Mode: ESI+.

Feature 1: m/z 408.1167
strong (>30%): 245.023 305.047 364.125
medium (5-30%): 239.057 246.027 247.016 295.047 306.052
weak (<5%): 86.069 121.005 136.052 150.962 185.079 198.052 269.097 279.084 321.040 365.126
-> Losses from the precursor: CO2 to 364.125. Candidate ion formulas, none certain: C14H23N3O9P+ (score 0.16, explains 82%). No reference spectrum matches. Observed at 1.9 min.

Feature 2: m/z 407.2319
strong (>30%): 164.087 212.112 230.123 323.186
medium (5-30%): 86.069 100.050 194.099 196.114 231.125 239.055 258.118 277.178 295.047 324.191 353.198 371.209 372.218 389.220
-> Losses from the precursor: 2 H2O to 371.209, 3 H2O to 353.198. Formula: undetermined. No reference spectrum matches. Observed at 2.1 min.

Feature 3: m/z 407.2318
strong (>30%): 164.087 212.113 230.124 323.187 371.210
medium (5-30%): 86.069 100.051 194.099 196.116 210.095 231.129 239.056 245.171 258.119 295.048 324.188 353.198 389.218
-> Losses from the precursor: 2 H2O to 371.210, 3 H2O to 353.198. Formula: undetermined. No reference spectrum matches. Observed at 2.1 min.

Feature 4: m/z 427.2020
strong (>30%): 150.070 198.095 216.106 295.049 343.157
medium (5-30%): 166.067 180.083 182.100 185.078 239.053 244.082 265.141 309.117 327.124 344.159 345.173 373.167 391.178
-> Formula: undetermined. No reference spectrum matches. Observed at 2.2 min.

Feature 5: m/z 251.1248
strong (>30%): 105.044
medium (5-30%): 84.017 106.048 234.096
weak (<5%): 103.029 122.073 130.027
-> Small ions: 105.044 C6H5N2+. Candidate ion formulas, none certain: C9H19N2O6+ (score 0.38, explains 59%). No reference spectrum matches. Observed at 2.2 min.

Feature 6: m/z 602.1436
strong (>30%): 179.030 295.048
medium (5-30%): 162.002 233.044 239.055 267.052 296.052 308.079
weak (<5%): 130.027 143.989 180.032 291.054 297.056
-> Formula: undetermined. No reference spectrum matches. Observed at 2.2 min.

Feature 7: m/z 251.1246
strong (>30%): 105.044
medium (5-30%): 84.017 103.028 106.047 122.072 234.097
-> Losses from the precursor: NH3 to 234.097. Candidate ion formulas, none certain: C9H19N2O6+ (score 0.65, explains 53%). Top candidate: [M+H]+ of C9H18N2O6. Under C9H19N2O6+: assigned ions: 234.097 C9H16NO6+, 105.044 C6H5N2+. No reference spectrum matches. Observed at 2.2 min.

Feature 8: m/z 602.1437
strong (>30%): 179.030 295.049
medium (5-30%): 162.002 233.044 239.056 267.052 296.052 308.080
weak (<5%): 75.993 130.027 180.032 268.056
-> Formula: undetermined. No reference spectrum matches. Observed at 2.2 min.

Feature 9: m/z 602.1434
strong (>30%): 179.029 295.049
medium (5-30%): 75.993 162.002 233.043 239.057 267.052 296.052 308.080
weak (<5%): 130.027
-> Formula: undetermined. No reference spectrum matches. Observed at 2.3 min.

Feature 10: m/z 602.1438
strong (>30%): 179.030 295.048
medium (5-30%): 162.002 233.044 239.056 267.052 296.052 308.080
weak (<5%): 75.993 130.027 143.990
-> Formula: undetermined. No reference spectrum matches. Observed at 2.3 min.

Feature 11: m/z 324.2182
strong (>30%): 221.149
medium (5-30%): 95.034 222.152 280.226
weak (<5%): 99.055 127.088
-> Best ion formula, uncertain: C18H30NO4+. A better scan would help confirm this. Much of the strong signal is not assigned to this ion. Observed at 2.3 min.

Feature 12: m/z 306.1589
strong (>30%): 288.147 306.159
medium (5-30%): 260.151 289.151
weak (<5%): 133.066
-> Losses from the precursor: H2O to 288.147. Candidate ion formulas, none certain: C12H25N3O4P+ (score 0.15, explains 48%). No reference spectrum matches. Observed at 2.4 min.

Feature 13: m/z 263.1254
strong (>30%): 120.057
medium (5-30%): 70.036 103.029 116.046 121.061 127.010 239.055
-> Candidate ion formulas, none certain: C10H19N2O6+ (score 0.09, explains 62%); C11H23N2OS2+ (score 0.09, explains 45%). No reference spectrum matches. Observed at 2.4 min.

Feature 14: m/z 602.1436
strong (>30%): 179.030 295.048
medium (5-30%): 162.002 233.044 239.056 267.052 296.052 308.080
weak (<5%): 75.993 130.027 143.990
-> Formula: undetermined. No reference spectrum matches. Observed at 2.4 min.

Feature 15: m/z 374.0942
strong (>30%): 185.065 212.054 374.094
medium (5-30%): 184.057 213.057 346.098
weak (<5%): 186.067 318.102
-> Formula: undetermined. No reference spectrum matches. Observed at 2.5 min.

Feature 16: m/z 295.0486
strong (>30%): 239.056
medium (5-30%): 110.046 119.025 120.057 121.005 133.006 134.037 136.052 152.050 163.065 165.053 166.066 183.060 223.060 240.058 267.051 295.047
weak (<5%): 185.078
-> Small ions: 152.050 C11H6N+. Formula: undetermined. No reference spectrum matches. Observed at 2.5 min.

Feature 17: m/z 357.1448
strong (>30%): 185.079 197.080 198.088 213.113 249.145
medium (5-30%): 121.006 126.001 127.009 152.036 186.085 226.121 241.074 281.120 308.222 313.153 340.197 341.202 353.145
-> Losses from the precursor: CO2 to 313.153. Formula: undetermined. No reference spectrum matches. Observed at 2.6 min.

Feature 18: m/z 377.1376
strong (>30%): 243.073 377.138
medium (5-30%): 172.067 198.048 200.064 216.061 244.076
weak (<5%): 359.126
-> Candidate ion formulas, none certain: C15H25N2O7S+ (score 0.31, explains 96%). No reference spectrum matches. Observed at 2.6 min.

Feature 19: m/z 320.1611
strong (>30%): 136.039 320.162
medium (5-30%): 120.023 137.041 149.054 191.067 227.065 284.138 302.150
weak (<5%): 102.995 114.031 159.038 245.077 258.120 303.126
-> Losses from the precursor: H2O to 302.150. Candidate ion formulas, none certain: C16H22N3O4+ (score 0.54, explains 40%). Top candidate: [M+H]+ of C16H21N3O4. Under C16H22N3O4+: peaks explained: 302.150 C16H20N3O3+, 136.039 C7H6NO2+. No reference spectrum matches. Observed at 2.6 min.

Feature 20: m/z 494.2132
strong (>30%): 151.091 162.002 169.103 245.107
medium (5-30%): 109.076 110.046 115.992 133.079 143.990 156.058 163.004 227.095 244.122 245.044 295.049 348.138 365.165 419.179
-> Losses from the precursor: C2H5NO2 to 419.179. Small ions: 109.076 C6H9N2+. Formula: undetermined. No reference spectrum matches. Observed at 2.8 min.

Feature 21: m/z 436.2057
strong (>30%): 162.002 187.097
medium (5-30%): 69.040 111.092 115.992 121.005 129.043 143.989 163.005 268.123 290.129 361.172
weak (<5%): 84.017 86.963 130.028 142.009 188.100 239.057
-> Losses from the precursor: C2H5NO2 to 361.172. Small ions: 111.092 C6H11N2+. Formula: undetermined. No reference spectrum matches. Observed at 3.0 min.

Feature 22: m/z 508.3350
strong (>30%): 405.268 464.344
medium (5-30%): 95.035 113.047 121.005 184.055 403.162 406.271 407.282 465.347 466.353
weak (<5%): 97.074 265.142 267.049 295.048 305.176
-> Losses from the precursor: CO2 to 464.344. Small ions: 95.035 C3H3N4+. Formula: undetermined. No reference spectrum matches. Observed at 3.5 min.

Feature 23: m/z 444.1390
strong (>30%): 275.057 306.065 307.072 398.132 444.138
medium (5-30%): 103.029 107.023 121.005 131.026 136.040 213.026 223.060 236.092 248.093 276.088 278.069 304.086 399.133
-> Losses from the precursor: CH2O2 to 398.132. Formula: undetermined. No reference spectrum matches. Observed at 3.6 min.

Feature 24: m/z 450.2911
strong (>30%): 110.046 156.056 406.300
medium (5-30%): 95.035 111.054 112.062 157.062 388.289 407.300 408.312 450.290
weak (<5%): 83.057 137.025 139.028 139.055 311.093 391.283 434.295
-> Losses from the precursor: CO2 to 406.300. Small ions: 95.035 C3H3N4+. Formula: undetermined. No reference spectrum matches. Observed at 3.7 min.

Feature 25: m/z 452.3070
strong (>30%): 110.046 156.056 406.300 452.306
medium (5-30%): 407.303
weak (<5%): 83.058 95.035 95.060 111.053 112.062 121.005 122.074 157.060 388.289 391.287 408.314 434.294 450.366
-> Losses from the precursor: CH2O2 to 406.300. Small ions: 95.035 C3H3N4+. Formula: undetermined. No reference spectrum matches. Observed at 3.7 min.

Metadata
Sample origin: Scutiger ellisii
Acquired on: impact HD
Run details: extract: methanol; setting: wild collected, mushroom festival, rural; material: mushroom fruiting body tissue
Study: Mount Pisgah Mushrooms 2019 Samples
Accession: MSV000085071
